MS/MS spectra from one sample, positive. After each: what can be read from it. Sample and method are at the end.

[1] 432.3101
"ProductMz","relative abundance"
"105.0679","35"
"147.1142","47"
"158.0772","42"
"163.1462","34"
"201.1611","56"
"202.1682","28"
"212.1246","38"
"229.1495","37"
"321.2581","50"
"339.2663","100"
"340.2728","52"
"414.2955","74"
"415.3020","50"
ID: Tentative composition C26H42NO4+. Another ion of the same compound would help confirm this. Retention time: 336 s.

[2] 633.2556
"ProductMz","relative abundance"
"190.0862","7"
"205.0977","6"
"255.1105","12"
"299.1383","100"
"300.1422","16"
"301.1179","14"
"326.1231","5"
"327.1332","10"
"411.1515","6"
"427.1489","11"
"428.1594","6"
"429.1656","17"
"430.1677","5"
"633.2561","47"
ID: Tentative composition C33H37N4O9+. Confidence 0.66. Retention time: 351 s.
Fragment ions: 190.0862 C11H12NO2+ | 255.1105 C15H15N2O2+ | 299.1383 C17H19N2O3+ | 301.1179 C16H17N2O4+ | 326.1231 C15H20NO7+ | 327.1332 C18H19N2O4+ | 411.1515 C22H23N2O6+ | 633.2561 precursor

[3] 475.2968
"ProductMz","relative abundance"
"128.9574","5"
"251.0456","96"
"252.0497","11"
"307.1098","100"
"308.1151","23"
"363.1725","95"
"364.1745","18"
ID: Tentative composition C28H44O4P+. This spectrum alone may not be enough to confirm it. Retention time: 512 s.

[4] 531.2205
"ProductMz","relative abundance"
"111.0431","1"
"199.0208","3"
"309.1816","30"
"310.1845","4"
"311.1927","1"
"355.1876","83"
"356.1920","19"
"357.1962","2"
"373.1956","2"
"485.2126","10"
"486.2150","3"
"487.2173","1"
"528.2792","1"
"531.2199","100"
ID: Ion C26H36NaO10+, likely [M+Na]+ of C26H36O10; structure open. Confidence 0.90. Retention time: 362 s.
Fragment ions: 485.2126 C25H34NaO8+ (CH2O2 lost) | 531.2199 precursor

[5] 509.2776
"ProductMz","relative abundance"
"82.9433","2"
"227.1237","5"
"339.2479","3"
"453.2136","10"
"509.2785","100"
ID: Tentative composition C29H43NaO4P+. Another ion of the same compound would help confirm this. Retention time: 500 s.

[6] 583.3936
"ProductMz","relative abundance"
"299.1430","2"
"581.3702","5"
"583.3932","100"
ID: Tentative composition C34H56NaO6+. A better scan would help confirm this. Retention time: 520 s.

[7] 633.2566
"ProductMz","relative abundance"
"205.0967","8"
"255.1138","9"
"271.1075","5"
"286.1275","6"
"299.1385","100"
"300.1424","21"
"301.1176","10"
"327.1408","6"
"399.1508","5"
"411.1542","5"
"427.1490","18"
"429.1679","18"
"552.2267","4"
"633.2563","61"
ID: Tentative composition C33H37N4O9+. Confidence 0.66. Retention time: 341 s.
Fragment ions: 205.0967 C11H13N2O2+ | 255.1138 C20H15+ | 271.1075 C15H15N2O3+ | 286.1275 C13H20NO6+ | 299.1385 C17H19N2O3+ | 301.1176 C16H17N2O4+ | 327.1408 C16H23O7+ | 429.1679 C27H25O5+ | 633.2563 precursor

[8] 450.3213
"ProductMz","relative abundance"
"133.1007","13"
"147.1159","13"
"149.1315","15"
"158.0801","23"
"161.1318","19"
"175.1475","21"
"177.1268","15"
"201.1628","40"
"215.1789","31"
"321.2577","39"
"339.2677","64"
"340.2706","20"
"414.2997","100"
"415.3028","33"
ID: Likely Glycoursodeoxycholic acid, CC(CCC(=O)NCC(=O)O)C1CCC2C3C(O)CC4CC(O)CCC4(C)C3CCC12C (C26H43NO5, [M+H]+). Class: Steroids and steroid derivatives. Confidence 0.84. Retention time: 352 s.
Fragment ions: 133.1007 C10H13+ | 147.1159 C11H15+ | 149.1315 C11H17+ | 158.0801 C7H12NO3+ (piece *C(C)CCC(=O)NCC(=O)O) | 161.1318 C12H17+ | 175.1475 C13H19+ | 177.1268 C12H17O+ | 201.1628 C15H21+ | 215.1789 C16H23+ | 321.2577 C24H33+ (C2H11NO5 lost) | 339.2677 C24H35O+ (C2H9NO4 lost) | 414.2997 C26H40NO3+ (2 H2O lost)
Structure candidates for C26H43NO5 [M+H]+, most likely first: Glycoursodeoxycholic acid, CC(CCC(=O)NCC(=O)O)C1CCC2C3C(O)CC4CC(O)CCC4(C)C3CCC12C, p=0.84 | glycodeoxycholic acid, CC(CCC(=O)NCC(=O)O)C1CCC2C3CCC4CC(O)CCC4(C)C3CC(O)C12C, p=0.03 | none of these, p=0.13

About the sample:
Source: Homo sapiens
MS platform: maXis
Preparation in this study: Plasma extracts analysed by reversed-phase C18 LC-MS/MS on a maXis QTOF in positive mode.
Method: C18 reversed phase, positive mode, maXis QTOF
Material: blood plasma
Study: ONR - Human-Plasma - QTOF
MassIVE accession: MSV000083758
